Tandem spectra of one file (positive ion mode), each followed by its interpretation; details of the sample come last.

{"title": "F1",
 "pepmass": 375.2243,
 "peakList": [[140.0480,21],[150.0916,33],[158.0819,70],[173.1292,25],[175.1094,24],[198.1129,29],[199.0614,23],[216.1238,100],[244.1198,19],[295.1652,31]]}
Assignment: Ion formula probably C16H31N4O6+. Retention time: 2.0 min.
Annotated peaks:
295.1652 C15H23N2O4+
216.1238 C10H18NO4+
198.1129 C10H16NO3+
173.1292 C8H17N2O2+
158.0819 C7H12NO3+
150.0916 C9H12NO+
140.0480 C7H8O3+•

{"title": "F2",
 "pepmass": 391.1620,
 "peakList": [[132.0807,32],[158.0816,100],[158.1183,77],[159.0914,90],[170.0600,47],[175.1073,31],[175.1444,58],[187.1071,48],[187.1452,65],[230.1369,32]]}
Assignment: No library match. Candidate ion formulas, none certain: C18H23N4O6+ (score 0.30, explains 79%). Small ions: 159.0914 C10H11N2+, 158.1183 C8H16NO2+, 158.0816 C7H12NO3+, 132.0807 C9H10N+. Possible markers: 159.0914 (tryptophan immonium). Retention time: 2.0 min.

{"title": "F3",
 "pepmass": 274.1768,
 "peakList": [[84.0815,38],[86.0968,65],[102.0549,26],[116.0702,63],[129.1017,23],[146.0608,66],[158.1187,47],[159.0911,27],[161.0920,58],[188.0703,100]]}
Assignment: Ion formula probably C12H24N3O4+. This scan alone may not settle the call. Retention time: 2.0 min.
Structure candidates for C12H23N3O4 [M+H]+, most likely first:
CCNC(=O)CCC(NC(=O)C(N)C(C)C)C(=O)O, p=0.10
CCOC(=O)C(CCC(N)=O)NC(=O)C(N)C(C)C (in silico), p=0.03
not listed, p=0.87
Annotated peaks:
161.0920 C6H13N2O3+
159.0911 C10H11N2+
158.1187 C8H16NO2+
146.0608 C9H8NO+
116.0702 C5H10NO2+
102.0549 C4H8NO2+
86.0968 C5H12N+
84.0815 C5H10N+

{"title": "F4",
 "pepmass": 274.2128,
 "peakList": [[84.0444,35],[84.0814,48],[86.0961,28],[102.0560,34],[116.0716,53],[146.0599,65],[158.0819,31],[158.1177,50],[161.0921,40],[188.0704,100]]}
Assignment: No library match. Formula: undetermined. Small ions: 161.0921 C6H13N2O3+, 158.0819 C7H12NO3+, 116.0716 C5H10NO2+, 86.0961 C5H12N+, 84.0814 C5H10N+, 84.0444 C4H6NO+. Possible markers: 86.0961 (leucine or isoleucine immonium), 84.0814 (lysine or pipecolate immonium), 84.0444 (glutamate or glutamine fragment). Retention time: 2.1 min.

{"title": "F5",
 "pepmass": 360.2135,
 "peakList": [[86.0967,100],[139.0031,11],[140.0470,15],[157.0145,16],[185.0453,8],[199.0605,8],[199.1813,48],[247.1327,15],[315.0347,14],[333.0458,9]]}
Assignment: Ion formula probably C16H30N3O6+. Retention time: 2.1 min.
Structure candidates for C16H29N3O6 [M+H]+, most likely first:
Leu-Leu-Asp, CC(C)CC(N)C(=O)NC(CC(C)C)C(=O)NC(CC(=O)O)C(=O)O, p=0.19
Leu-Ile-Asp, CCC(C)C(NC(=O)C(N)CC(C)C)C(=O)NC(CC(=O)O)C(=O)O, p=0.07
Ile-Leu-Asp, CCC(C)C(N)C(=O)NC(CC(C)C)C(=O)NC(CC(=O)O)C(=O)O, p=0.06
Leu-Asp-Leu, CC(C)CC(N)C(=O)NC(CC(=O)O)C(=O)NC(CC(C)C)C(=O)O, p=0.06
Ile-Ile-Asp, CCC(C)C(N)C(=O)NC(C(=O)NC(CC(=O)O)C(=O)O)C(C)CC, p=0.06
not listed, p=0.56
Annotated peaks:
247.1327 C15H19O3+
199.1813 C11H23N2O+
199.0605 C9H11O5+
185.0453 C8H9O5+
140.0470 C7H8O3+•
86.0967 C5H12N+

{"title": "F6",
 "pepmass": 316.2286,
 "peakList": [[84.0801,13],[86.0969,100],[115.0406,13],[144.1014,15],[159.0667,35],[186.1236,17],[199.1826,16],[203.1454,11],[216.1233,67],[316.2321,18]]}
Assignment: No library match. Formula: undetermined. Small ions: 86.0969 C5H12N+. Possible markers: 86.0969 (leucine or isoleucine immonium). Retention time: 2.1 min.

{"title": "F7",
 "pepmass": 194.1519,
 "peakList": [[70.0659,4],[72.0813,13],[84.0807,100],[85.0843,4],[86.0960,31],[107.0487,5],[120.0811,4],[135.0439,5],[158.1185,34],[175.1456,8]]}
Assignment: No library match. Formula: undetermined. Small ions: 86.0960 C5H12N+, 84.0807 C5H10N+, 72.0813 C4H10N+. Possible markers: 86.0960 (leucine or isoleucine immonium), 84.0807 (lysine or pipecolate immonium). Retention time: 2.1 min.

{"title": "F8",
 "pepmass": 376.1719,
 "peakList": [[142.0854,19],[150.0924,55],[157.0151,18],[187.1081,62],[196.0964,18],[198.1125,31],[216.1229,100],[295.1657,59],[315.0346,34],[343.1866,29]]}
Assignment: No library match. Candidate ion formulas, none certain: C15H26N3O8+ (score 0.32, explains 77%). Small ions: 150.0924 C9H12NO+. Retention time: 2.1 min.

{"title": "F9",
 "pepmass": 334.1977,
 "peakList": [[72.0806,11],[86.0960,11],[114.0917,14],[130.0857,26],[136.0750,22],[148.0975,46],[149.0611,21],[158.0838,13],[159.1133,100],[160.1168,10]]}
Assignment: Ion formula probably C14H28N3O6+. Retention time: 2.2 min.
Annotated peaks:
159.1133 C7H15N2O2+
158.0838 C10H10N2+•
148.0975 C6H14NO3+
130.0857 C6H12NO2+
114.0917 C6H12NO+
86.0960 C5H12N+
72.0806 C4H10N+

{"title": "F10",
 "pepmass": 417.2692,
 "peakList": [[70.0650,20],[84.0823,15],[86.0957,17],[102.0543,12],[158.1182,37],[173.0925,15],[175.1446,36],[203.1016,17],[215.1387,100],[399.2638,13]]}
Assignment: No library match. Formula: undetermined. Small ions: 173.0925 C7H13N2O3+, 158.1182 C8H16NO2+, 70.0650 C4H8N+. Possible markers: 70.0650 (proline immonium). Retention time: 2.3 min.

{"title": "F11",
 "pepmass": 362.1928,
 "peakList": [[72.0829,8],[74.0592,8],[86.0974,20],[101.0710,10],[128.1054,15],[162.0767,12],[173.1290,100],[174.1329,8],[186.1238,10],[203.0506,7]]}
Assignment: Ion formula probably C15H28N3O7+. This ion alone may not settle the call. Retention time: 2.4 min.
Annotated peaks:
186.1238 C8H16N3O2+
173.1290 C8H17N2O2+
162.0767 C6H12NO4+
101.0710 C4H9N2O+
86.0974 C5H12N+
74.0592 C3H8NO+

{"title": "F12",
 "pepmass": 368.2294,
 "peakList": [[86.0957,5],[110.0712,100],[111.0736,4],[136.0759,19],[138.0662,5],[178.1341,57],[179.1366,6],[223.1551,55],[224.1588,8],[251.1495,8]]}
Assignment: Tentatively CC(C)CC(NC(=O)C(N)Cc1cnc[nH]1)C(=O)NC(C(=O)O)C(C)C or a related isomer (C17H29N5O4, [M+H]+). Retention time: 2.4 min.
Annotated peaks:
223.1551 C11H19N4O+
178.1341 C10H16N3+
138.0662 C6H8N3O+
136.0759 C8H10NO+
110.0712 C5H8N3+
86.0957 C5H12N+

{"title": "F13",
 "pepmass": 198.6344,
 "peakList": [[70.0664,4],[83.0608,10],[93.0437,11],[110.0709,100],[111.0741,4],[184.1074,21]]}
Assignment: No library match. Formula: undetermined. Retention time: 2.4 min.

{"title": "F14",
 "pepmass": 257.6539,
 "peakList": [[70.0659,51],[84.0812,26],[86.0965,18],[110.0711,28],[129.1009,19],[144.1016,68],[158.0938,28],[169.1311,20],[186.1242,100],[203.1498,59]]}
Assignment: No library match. Formula: undetermined. Retention time: 2.4 min.

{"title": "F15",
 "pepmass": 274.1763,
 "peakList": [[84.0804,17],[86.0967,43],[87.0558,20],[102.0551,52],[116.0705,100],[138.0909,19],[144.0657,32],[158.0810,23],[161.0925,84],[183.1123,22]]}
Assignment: Ion formula probably C12H24N3O4+. The call may need more than this one scan. Retention time: 2.5 min.
Annotated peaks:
183.1123 C9H15N2O2+
161.0925 C6H13N2O3+
158.0810 C7H12NO3+
144.0657 C6H10NO3+
138.0909 C8H12NO+
116.0705 C5H10NO2+
102.0551 C4H8NO2+
87.0558 C3H7N2O+
86.0967 C5H12N+
84.0804 C5H10N+

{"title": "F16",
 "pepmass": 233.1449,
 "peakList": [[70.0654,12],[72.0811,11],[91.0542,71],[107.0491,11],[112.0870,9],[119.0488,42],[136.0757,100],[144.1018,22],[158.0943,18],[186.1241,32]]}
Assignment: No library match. Formula: undetermined. Small ions: 112.0870 C5H10N3+, 72.0811 C4H10N+, 70.0654 C4H8N+. Retention time: 2.5 min.

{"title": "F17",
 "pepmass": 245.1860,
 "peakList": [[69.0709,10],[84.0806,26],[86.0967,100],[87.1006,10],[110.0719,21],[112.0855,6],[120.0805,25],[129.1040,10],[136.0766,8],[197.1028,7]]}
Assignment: Ion formula probably C12H25N2O3+. The call may need more than this one scan. Retention time: 2.5 min.
Annotated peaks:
86.0967 C5H12N+
84.0806 C5H10N+
69.0709 C5H9+

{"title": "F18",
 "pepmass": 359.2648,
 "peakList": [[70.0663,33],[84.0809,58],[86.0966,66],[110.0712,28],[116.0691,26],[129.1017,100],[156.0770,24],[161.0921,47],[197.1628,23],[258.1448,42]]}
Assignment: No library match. Formula: undetermined. Small ions: 161.0921 C6H13N2O3+, 156.0770 C6H10N3O2+, 110.0712 C5H8N3+, 86.0966 C5H12N+, 84.0809 C5H10N+. Possible markers: 110.0712 (histidine immonium), 86.0966 (leucine or isoleucine immonium), 84.0809 (lysine or pipecolate immonium). Retention time: 2.5 min.

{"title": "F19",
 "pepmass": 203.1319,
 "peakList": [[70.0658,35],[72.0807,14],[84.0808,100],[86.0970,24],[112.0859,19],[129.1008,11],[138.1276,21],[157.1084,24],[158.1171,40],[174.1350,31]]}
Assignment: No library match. Formula: undetermined. Small ions: 138.1276 C9H16N+, 86.0970 C5H12N+, 84.0808 C5H10N+, 72.0807 C4H10N+, 70.0658 C4H8N+. Possible markers: 86.0970 (leucine or isoleucine immonium), 84.0808 (lysine or pipecolate immonium), 70.0658 (proline immonium). Retention time: 2.5 min.

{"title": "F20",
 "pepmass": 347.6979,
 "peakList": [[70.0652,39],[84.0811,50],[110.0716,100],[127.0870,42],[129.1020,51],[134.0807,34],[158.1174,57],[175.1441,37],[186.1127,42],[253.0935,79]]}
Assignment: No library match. Formula: undetermined. Small ions: 134.0807 C5H12NO3+, 127.0870 C6H11N2O+, 110.0716 C5H8N3+, 84.0811 C5H10N+, 70.0652 C4H8N+. Possible markers: 110.0716 (histidine immonium), 84.0811 (lysine or pipecolate immonium), 70.0652 (proline immonium). Retention time: 2.5 min.

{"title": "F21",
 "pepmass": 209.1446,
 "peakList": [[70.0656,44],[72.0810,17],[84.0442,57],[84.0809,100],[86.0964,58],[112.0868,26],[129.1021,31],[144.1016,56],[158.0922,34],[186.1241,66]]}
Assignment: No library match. Formula: undetermined. Small ions: 86.0964 C5H12N+, 72.0810 C4H10N+. Possible markers: 86.0964 (leucine or isoleucine immonium). Retention time: 2.5 min.

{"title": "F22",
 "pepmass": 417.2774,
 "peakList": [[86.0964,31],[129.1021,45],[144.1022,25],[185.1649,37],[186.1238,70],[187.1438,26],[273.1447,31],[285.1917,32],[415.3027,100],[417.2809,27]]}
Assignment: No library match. Formula: undetermined. Small ions: 144.1022 C7H14NO2+, 86.0964 C5H12N+. Possible markers: 86.0964 (leucine or isoleucine immonium). Retention time: 2.5 min.

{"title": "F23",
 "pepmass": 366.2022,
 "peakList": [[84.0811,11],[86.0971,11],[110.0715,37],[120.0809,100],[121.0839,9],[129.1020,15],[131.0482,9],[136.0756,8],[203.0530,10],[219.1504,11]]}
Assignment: Tentatively Thr-Phe-Val, CC(C)C(NC(=O)C(Cc1ccccc1)NC(=O)C(N)C(C)O)C(=O)O or a related isomer (C18H27N3O5, [M+H]+). This scan alone may not settle the call. Retention time: 2.6 min.
Annotated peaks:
219.1504 C13H19N2O+
136.0756 C8H10NO+
110.0715 C5H8N3+
86.0971 C5H12N+
84.0811 C5H10N+

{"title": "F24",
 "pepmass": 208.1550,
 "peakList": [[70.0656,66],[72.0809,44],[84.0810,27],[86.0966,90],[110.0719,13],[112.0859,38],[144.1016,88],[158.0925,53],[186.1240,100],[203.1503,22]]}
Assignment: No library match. Formula: undetermined. Small ions: 86.0966 C5H12N+, 72.0809 C4H10N+. Possible markers: 86.0966 (leucine or isoleucine immonium). Retention time: 2.6 min.

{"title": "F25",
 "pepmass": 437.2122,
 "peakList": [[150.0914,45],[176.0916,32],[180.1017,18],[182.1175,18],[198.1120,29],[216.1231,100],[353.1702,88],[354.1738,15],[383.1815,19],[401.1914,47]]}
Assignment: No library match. Candidate ion formulas, none certain: C22H33N2O5S+ (score 0.13, explains 91%). Losses from the precursor: 2 H2O to 401.1914, 3 H2O to 383.1815. Retention time: 2.6 min.

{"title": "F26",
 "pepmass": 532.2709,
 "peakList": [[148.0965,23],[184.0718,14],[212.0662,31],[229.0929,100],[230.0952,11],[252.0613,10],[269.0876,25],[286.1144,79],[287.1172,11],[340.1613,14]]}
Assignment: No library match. Formula: undetermined. Small ions: 148.0965 C6H14NO3+. Retention time: 2.6 min.

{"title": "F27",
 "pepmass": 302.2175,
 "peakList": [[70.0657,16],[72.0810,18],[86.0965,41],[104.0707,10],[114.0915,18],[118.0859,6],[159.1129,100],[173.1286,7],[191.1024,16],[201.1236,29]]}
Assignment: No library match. Formula: undetermined. Small ions: 86.0965 C5H12N+, 72.0810 C4H10N+, 70.0657 C4H8N+. Possible markers: 86.0965 (leucine or isoleucine immonium), 70.0657 (proline immonium). Retention time: 2.6 min.

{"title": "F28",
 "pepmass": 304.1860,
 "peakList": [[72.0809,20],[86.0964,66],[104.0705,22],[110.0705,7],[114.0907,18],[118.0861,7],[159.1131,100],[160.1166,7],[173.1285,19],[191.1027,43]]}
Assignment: Ion C13H26N3O5+, likely [M+H]+ of C13H25N3O5; structure open. This scan alone may not settle the call. Retention time: 2.6 min.
Annotated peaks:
191.1027 C7H15N2O4+
173.1285 C8H17N2O2+
159.1131 C7H15N2O2+
118.0861 C5H12NO2+
114.0907 C6H12NO+
104.0705 C4H10NO2+
86.0964 C5H12N+
72.0809 C4H10N+

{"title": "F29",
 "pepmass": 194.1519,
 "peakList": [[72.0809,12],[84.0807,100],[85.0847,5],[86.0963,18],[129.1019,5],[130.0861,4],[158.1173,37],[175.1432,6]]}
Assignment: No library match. Formula: undetermined. Small ions: 86.0963 C5H12N+, 84.0807 C5H10N+, 72.0809 C4H10N+. Possible markers: 86.0963 (leucine or isoleucine immonium), 84.0807 (lysine or pipecolate immonium). Retention time: 2.6 min.

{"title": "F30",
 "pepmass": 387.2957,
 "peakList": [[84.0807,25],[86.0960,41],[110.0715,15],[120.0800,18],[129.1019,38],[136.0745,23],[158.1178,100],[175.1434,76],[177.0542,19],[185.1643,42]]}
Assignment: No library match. Formula: undetermined. Small ions: 158.1178 C8H16NO2+, 110.0715 C5H8N3+, 86.0960 C5H12N+, 84.0807 C5H10N+. Possible markers: 86.0960 (leucine or isoleucine immonium), 84.0807 (lysine or pipecolate immonium). Retention time: 2.6 min.

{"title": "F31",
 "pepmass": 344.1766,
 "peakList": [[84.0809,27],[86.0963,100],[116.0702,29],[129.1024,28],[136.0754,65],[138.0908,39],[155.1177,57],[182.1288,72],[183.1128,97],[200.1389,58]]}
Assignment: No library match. Formula: undetermined. Small ions: 116.0702 C5H10NO2+, 86.0963 C5H12N+, 84.0809 C5H10N+. Possible markers: 86.0963 (leucine or isoleucine immonium), 84.0809 (lysine or pipecolate immonium). Retention time: 2.6 min.

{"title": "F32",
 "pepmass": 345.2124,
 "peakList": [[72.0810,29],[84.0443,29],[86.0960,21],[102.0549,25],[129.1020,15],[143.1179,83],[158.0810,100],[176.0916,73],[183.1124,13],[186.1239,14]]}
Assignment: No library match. Formula: undetermined. Small ions: 102.0549 C4H8NO2+, 86.0960 C5H12N+, 84.0443 C4H6NO+, 72.0810 C4H10N+. Possible markers: 86.0960 (leucine or isoleucine immonium), 84.0443 (glutamate or glutamine fragment). Retention time: 2.7 min.

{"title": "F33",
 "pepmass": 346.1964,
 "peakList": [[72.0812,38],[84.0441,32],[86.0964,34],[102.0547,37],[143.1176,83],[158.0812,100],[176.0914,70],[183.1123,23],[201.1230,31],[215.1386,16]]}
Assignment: Ion C15H28N3O6+, likely [M+H]+ of C15H27N3O6; structure open. Retention time: 2.7 min.
Structure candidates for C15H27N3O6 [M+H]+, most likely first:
CCOC(=O)C(CCC(=O)O)NC(=O)C(NC(=O)C(C)N)C(C)C (in silico), p=0.14
not listed, p=0.86
Annotated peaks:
215.1386 C10H19N2O3+
201.1230 C9H17N2O3+
183.1123 C9H15N2O2+
176.0914 C7H14NO4+
158.0812 C7H12NO3+
143.1176 C7H15N2O+
102.0547 C4H8NO2+
86.0964 C5H12N+
84.0441 C4H6NO+
72.0812 C4H10N+

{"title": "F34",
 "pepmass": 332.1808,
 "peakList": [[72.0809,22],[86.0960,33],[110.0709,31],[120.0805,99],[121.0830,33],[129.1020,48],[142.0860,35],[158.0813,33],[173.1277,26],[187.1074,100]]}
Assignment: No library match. Formula: undetermined. Small ions: 110.0709 C5H8N3+, 86.0960 C5H12N+, 72.0809 C4H10N+. Possible markers: 110.0709 (histidine immonium), 86.0960 (leucine or isoleucine immonium). Retention time: 2.7 min.

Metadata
Source given for the study: food metagenome
Mass spectrometer: maXis
Preparation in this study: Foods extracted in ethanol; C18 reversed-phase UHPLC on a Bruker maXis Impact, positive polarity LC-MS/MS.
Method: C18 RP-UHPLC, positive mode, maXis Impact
Dose: 1x dilution
Material: food
Extract: ethanol
Project: FOOD Project - Plate 1
Keywords: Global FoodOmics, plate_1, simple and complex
